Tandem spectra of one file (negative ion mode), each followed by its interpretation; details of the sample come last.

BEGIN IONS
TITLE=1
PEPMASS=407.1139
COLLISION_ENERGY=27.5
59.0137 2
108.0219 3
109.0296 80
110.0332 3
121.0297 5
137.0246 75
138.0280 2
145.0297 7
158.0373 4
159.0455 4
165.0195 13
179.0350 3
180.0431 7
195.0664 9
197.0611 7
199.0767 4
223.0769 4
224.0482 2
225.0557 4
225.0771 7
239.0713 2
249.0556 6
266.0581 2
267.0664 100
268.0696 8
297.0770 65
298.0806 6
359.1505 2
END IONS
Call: Ion formula probably C23H19O7-.
Peak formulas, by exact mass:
  109.0296: C6H5O2-
  121.0297: C7H5O2-
  137.0246: C7H5O3-
  145.0297: C9H5O2-
  165.0195: C8H5O4-
  195.0664: C10H11O4-
  197.0611: C13H9O2-
  199.0767: C13H11O2-
  225.0771: C11H13O5-
  249.0556: C16H9O3-
  267.0664: C16H11O4-
  297.0770: C17H13O5-

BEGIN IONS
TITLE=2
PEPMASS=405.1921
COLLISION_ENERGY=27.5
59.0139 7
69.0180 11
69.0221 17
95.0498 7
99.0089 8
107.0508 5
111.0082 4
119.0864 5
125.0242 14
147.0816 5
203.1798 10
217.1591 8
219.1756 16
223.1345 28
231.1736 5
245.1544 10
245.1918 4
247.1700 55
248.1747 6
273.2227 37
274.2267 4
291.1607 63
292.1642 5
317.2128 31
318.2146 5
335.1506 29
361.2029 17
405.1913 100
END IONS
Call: Ion formula probably C22H29O7-.
Peak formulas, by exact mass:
  59.0139: C2H3O2-
  95.0498: C6H7O-
  99.0089: C4H3O3-
  107.0508: C7H7O-
  111.0082: C5H3O3-
  119.0864: C9H11-
  125.0242: C6H5O3-
  147.0816: C10H11O-
  217.1591: C15H21O-
  219.1756: C15H23O-
  223.1345: C13H19O3-
  245.1544: C16H21O2-
  245.1918: C17H25O-
  247.1700: C16H23O2-
  273.2227: C19H29O-
  291.1607: C17H23O4-
  317.2128: C20H29O3- (C2O4 lost)
  335.1506: C18H23O6- (C4H6O lost)
  361.2029: C21H29O5- (CO2 lost)
  405.1913: C22H29O7- precursor

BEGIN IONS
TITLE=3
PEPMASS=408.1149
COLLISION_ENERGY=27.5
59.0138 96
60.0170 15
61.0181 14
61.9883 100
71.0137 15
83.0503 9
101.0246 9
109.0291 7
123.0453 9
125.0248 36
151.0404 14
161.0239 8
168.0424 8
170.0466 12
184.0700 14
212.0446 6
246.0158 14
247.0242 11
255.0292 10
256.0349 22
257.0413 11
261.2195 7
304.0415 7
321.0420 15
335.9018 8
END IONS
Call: Small ions: 125.0248 C6H5O3-, 123.0453 C7H7O2-, 101.0246 C4H5O3-, 83.0503 C5H7O-, 71.0137 C3H3O2-, 59.0138 C2H3O2-. No formula scored well. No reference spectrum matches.

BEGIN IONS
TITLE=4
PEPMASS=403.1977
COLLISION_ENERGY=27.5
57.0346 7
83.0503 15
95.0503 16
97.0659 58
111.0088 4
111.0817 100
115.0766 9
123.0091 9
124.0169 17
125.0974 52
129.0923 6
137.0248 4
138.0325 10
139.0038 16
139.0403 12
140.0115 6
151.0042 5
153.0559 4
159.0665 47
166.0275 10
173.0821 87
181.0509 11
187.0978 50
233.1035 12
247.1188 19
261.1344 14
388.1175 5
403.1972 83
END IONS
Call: Ion formula probably C19H31O9-.
Peak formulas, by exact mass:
  57.0346: C3H5O-
  83.0503: C5H7O-
  95.0503: C6H7O-
  97.0659: C6H9O-
  111.0088: C5H3O3-
  111.0817: C7H11O-
  115.0766: C6H11O2-
  124.0169: C6H4O3-•
  125.0974: C8H13O-
  129.0923: C7H13O2-
  137.0248: C7H5O3-
  139.0403: C7H7O3-
  153.0559: C8H9O3-
  159.0665: C7H11O4-
  166.0275: C8H6O4-•
  173.0821: C8H13O4-
  181.0509: C9H9O4-
  187.0978: C9H15O4-
  233.1035: C10H17O6-
  247.1188: C11H19O6-
  261.1344: C12H21O6-
  403.1972: C19H31O9- precursor

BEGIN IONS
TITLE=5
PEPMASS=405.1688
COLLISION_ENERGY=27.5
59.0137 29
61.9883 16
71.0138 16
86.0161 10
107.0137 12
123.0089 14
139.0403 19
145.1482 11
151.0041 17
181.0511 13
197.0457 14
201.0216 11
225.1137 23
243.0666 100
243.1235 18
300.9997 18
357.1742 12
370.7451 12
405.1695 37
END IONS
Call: Small ions: 139.0403 C7H7O3-, 71.0138 C3H3O2-, 59.0137 C2H3O2-. No formula scored well. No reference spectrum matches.

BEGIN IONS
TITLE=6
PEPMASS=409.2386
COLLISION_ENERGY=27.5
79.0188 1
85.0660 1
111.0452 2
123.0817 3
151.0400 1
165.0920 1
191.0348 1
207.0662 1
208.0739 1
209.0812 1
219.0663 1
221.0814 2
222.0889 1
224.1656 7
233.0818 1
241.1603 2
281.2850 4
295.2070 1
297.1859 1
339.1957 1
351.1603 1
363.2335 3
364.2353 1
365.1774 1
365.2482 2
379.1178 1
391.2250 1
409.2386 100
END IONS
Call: Ion formula probably C26H33O4-.
Peak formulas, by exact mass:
  79.0188: C5H3O-
  85.0660: C5H9O-
  111.0452: C6H7O2-
  123.0817: C8H11O-
  151.0400: C8H7O3-
  165.0920: C10H13O2-
  191.0348: C10H7O4-
  207.0662: C11H11O4-
  208.0739: C11H12O4-•
  219.0663: C12H11O4-
  221.0814: C12H13O4-
  233.0818: C13H13O4-
  241.1603: C17H21O-
  295.2070: C21H27O-
  297.1859: C20H25O2-
  351.1603: C22H23O4- (C4H10 lost)
  363.2335: C25H31O2- (CH2O2 lost)
  365.1774: C23H25O4- (C3H8 lost)
  365.2482: C25H33O2- (CO2 lost)
  409.2386: C26H33O4- precursor

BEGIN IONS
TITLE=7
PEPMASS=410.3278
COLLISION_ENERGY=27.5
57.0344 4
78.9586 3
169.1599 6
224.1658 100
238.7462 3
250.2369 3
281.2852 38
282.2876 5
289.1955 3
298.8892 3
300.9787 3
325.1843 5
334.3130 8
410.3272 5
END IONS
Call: Ion formula probably C24H44NO4-.
Peak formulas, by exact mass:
  57.0344: C3H5O-
  169.1599: C11H21O-
  224.1658: C13H22NO2-
  281.2852: C19H37O-
  334.3130: C22H40NO- (C2H4O3 lost)
  410.3272: C24H44NO4- precursor

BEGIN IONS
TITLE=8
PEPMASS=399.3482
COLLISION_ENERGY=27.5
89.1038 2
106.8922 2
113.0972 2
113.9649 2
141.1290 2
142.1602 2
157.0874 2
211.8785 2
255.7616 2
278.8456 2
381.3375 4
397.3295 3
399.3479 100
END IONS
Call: Ion C24H47O4-, likely [M-H]- of C24H48O4; structure open.

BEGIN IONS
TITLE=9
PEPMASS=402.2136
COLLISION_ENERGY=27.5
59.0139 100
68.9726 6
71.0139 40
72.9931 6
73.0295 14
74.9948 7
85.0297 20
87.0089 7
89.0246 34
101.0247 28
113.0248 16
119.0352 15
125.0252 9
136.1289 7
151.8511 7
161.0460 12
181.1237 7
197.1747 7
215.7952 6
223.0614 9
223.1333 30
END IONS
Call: Ranked ion formulas (unconfirmed): C19H32NO8- (73% of fragment height). If C19H32NO8-: fragment formulas: 223.1333 C13H19O3-, 181.1237 C11H17O2-, 161.0460 C6H9O5-, 125.0252 C6H5O3-, 119.0352 C4H7O4-, 113.0248 C5H5O3-, 101.0247 C4H5O3-, 89.0246 C3H5O3-, 87.0089 C3H3O3-, 85.0297 C4H5O2-, 73.0295 C3H5O2-, 72.9931 C2HO3-, 71.0139 C3H3O2-, 59.0139 C2H3O2-. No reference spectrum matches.

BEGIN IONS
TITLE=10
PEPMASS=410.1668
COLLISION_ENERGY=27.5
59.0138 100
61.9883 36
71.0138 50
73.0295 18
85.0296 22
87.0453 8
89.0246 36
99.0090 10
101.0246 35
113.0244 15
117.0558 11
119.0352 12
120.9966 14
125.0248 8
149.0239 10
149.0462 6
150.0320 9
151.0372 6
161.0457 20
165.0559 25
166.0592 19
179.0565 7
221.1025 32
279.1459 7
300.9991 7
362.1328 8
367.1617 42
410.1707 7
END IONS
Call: Ion formula probably C16H28NO11-.
Peak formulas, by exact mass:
  59.0138: C2H3O2-
  71.0138: C3H3O2-
  73.0295: C3H5O2-
  85.0296: C4H5O2-
  87.0453: C4H7O2-
  89.0246: C3H5O3-
  99.0090: C4H3O3-
  101.0246: C4H5O3-
  113.0244: C5H5O3-
  117.0558: C5H9O3-
  119.0352: C4H7O4-
  125.0248: C6H5O3-
  149.0239: C8H5O3-
  149.0462: C5H9O5-
  161.0457: C6H9O5-
  165.0559: C9H9O3-
  179.0565: C6H11O6-
  221.1025: C9H17O6-
  279.1459: C12H23O7-
  367.1617: C15H27O10- (HNCO lost)
  410.1707: C16H28NO11- precursor

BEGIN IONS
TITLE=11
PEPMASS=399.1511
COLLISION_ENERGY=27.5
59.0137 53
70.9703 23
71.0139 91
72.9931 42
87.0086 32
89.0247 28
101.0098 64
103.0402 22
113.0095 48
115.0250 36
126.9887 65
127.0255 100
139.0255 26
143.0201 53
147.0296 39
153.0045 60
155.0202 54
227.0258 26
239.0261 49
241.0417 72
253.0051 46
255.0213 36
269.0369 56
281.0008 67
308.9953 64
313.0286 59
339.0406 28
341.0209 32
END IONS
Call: Ion formula probably C15H27O12-.

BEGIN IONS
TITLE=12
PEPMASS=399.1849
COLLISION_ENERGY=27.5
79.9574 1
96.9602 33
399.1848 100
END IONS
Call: Ion C20H31O6S-, likely [M-H]- of C20H32O6S; structure open.
Possible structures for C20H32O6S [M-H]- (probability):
  CC1C(OS(=O)(=O)O)CCC2(C)C1CCC1(C)C(C3CCC(=O)O3)CCC12, p=0.13
  CC1(CCOS(=O)(=O)O)CCC2C(=CCC3C(C)(C(=O)O)CCCC23C)C1, p=0.04
  other, p=0.83
Peak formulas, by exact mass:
  96.9602: HO4S-
  399.1848: C20H31O6S- precursor

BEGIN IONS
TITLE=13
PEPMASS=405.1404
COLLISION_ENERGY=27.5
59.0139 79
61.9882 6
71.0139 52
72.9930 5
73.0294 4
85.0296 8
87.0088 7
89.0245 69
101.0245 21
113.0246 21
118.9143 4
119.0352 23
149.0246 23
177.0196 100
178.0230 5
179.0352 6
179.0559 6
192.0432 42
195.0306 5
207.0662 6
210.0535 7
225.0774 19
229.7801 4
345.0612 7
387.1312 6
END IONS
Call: [M-H]- of C17H26O11; a weak lead is COc1cc(C(O)C(O)COC2OC(CO)C(O)C(O)C2O)cc(OC)c1O or something close to it.
Possible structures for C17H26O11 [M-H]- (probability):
  COc1cc(C(O)C(O)COC2OC(CO)C(O)C(O)C2O)cc(OC)c1O, p=0.16
  other, p=0.84
Peak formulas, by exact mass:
  59.0139: C2H3O2-
  71.0139: C3H3O2-
  72.9930: C2HO3-
  73.0294: C3H5O2-
  85.0296: C4H5O2-
  87.0088: C3H3O3-
  89.0245: C3H5O3-
  101.0245: C4H5O3-
  113.0246: C5H5O3-
  119.0352: C4H7O4-
  149.0246: C8H5O3-
  177.0196: C9H5O4-
  179.0352: C9H7O4-
  179.0559: C6H11O6-
  192.0432: C10H8O4-•
  195.0306: C9H7O5-
  207.0662: C11H11O4-
  225.0774: C11H13O5-
  387.1312: C17H23O10- (H2O lost)

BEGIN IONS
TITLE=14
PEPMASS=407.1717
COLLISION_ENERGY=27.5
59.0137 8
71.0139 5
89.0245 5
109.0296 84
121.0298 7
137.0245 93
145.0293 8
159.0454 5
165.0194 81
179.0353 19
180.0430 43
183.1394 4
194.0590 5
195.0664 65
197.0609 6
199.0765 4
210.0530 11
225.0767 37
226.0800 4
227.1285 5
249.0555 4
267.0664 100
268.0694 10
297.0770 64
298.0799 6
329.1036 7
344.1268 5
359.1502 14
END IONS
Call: Small ions: 109.0296 C6H5O2-, 71.0139 C3H3O2-, 59.0137 C2H3O2-. No formula scored well. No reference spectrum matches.

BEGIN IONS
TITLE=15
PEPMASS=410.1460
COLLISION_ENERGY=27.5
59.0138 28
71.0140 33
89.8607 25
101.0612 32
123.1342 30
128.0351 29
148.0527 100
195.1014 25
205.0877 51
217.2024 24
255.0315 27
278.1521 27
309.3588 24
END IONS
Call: Small ions: 128.0351 C5H6NO3-, 101.0612 C5H9O2-, 71.0140 C3H3O2-, 59.0138 C2H3O2-. No formula scored well. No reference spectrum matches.

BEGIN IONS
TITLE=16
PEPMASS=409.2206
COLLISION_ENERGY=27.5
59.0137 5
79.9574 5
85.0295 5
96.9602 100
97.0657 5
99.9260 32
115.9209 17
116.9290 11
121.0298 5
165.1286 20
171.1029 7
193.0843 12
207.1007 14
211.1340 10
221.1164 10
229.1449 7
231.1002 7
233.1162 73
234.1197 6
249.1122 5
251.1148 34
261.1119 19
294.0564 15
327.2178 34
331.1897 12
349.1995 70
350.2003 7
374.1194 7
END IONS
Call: Precursor loses C2H4O2 to 349.1995. Small ions: 171.1029 C9H15O3-, 165.1286 C11H17O-, 97.0657 C6H9O-, 85.0295 C4H5O2-, 59.0137 C2H3O2-. No formula scored well. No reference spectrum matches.

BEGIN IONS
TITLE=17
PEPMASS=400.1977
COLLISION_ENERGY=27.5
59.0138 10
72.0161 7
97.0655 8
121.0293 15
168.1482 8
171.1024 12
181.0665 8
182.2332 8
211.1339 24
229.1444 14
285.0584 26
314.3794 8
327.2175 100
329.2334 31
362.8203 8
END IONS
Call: Ion formula probably C19H30NO8-. Much of the strong signal is not assigned to this ion.

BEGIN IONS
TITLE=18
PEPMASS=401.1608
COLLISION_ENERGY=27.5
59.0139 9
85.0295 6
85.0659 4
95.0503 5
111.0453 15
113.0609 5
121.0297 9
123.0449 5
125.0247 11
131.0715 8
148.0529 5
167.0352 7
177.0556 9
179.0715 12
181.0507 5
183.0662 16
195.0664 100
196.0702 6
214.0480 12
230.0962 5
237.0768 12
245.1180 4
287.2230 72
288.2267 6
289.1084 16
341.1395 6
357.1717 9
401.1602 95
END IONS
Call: Ion C22H25O7-, likely [M-H]- of C22H26O7; structure open.
Peak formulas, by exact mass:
  59.0139: C2H3O2-
  85.0295: C4H5O2-
  85.0659: C5H9O-
  95.0503: C6H7O-
  111.0453: C6H7O2-
  113.0609: C6H9O2-
  121.0297: C7H5O2-
  123.0449: C7H7O2-
  125.0247: C6H5O3-
  131.0715: C6H11O3-
  167.0352: C8H7O4-
  177.0556: C10H9O3-
  179.0715: C10H11O3-
  181.0507: C9H9O4-
  183.0662: C9H11O4-
  195.0664: C10H11O4-
  214.0480: C9H10O6-•
  237.0768: C12H13O5-
  245.1180: C15H17O3-
  289.1084: C16H17O5-
  341.1395: C20H21O5- (C2H4O2 lost)
  357.1717: C21H25O5- (CO2 lost)
  401.1602: C22H25O7- precursor

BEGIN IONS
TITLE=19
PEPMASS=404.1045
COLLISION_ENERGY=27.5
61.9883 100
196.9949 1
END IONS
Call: Ion formula probably C12H22NO14-.

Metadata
Source given for the study: Callistemon rigidus
Mass spectrometer: Q Exactive
Title: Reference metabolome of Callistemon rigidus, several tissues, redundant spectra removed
